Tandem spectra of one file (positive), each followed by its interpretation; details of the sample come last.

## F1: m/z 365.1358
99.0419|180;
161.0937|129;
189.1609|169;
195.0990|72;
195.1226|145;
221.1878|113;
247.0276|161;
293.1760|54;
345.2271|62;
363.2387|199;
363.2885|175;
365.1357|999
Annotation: Best ion formula, uncertain: C20H22NaO5+. A better scan would help confirm this. RT 8.0 min.

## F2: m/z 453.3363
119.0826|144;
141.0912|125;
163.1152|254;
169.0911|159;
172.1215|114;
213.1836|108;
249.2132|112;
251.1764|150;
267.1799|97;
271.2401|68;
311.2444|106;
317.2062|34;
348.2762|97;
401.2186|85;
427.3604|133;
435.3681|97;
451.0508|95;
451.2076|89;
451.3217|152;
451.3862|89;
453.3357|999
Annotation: Best ion formula, uncertain: C30H45O3+. A better scan would help confirm this. RT 8.0 min.

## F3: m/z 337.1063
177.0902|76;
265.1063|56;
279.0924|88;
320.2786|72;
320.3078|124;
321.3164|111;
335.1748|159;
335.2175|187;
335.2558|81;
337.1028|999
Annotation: Best ion formula, uncertain: C18H18NaO5+. A better scan would help confirm this. RT 8.0 min.

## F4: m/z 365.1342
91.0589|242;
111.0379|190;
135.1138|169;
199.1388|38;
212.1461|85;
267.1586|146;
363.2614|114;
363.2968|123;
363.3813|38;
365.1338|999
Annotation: Best ion formula, uncertain: C20H22NaO5+. A better scan would help confirm this. RT 8.0 min.

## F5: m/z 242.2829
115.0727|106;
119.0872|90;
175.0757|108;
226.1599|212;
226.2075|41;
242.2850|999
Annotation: Best ion formula, uncertain: C16H36N+. RT 8.0 min.

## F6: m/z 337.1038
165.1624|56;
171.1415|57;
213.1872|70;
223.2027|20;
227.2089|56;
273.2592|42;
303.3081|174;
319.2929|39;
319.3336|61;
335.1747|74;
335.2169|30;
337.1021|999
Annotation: Best ion formula, uncertain: C18H18NaO5+. A better scan would help confirm this. RT 8.0 min.

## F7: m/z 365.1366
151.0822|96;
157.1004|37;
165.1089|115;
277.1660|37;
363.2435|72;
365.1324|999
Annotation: Best ion formula, uncertain: C20H22NaO5+. A better scan would help confirm this. RT 8.1 min.

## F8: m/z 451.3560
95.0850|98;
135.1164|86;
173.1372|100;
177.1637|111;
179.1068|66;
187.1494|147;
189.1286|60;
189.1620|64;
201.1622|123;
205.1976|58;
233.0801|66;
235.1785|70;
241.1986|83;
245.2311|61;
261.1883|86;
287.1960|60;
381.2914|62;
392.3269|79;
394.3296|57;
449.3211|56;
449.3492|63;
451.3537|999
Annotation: Best ion formula, uncertain: C31H47O2+. RT 8.1 min.

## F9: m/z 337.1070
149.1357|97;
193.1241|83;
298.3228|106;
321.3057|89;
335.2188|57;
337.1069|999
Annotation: Best ion formula, uncertain: C18H18NaO5+. A better scan would help confirm this. RT 8.1 min.

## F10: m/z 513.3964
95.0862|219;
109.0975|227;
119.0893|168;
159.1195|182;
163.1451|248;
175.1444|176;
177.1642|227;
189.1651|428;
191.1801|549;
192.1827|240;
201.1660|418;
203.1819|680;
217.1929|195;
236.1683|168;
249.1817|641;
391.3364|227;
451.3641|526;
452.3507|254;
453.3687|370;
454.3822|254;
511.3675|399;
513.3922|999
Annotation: The ion is C33H53O4+. A better scan would help confirm this. Some main peaks are unassigned, so the spectrum may be mixed. RT 8.1 min.

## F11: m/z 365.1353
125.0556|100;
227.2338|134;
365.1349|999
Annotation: Best ion formula, uncertain: C20H22NaO5+. A better scan would help confirm this. RT 8.1 min.

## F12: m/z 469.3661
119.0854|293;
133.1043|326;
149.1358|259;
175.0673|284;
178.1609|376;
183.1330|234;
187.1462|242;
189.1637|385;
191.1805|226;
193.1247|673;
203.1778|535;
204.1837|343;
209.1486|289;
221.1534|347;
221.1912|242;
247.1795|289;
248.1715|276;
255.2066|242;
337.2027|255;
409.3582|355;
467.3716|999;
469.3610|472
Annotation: Best ion formula, uncertain: C31H49O3+. Some main peaks are unassigned, so the spectrum may be mixed. RT 8.1 min.

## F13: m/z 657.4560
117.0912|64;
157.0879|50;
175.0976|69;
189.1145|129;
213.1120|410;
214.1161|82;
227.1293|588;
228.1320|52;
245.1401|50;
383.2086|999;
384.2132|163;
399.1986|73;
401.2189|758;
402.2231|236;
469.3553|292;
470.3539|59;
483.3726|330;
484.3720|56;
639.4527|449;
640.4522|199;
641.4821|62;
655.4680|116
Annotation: Best ion formula, uncertain: C36H65O10+. RT 8.1 min.
Peak formulas, by exact mass: 469.3553 = C27H49O6+; 401.2189 = C20H33O8+; 399.1986 = C20H31O8+; 383.2086 = C20H31O7+; 227.1293 = C12H19O4+; 213.1120 = C11H17O4+; 175.0976 = C8H15O4+; 117.0912 = C6H13O2+

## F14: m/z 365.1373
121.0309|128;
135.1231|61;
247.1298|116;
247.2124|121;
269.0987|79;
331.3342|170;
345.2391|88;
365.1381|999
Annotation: Best ion formula, uncertain: C20H22NaO5+. A better scan would help confirm this. RT 8.1 min.

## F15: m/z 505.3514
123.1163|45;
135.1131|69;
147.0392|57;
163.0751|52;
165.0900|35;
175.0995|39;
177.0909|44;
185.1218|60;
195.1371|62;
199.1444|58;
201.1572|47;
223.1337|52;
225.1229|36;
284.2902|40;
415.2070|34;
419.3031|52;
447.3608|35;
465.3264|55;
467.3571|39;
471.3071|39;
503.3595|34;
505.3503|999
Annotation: Best ion formula, uncertain: C30H49O6+. A better scan would help confirm this. RT 8.1 min.

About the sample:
Mass spectrometer: maXis
Run type: blank
Study: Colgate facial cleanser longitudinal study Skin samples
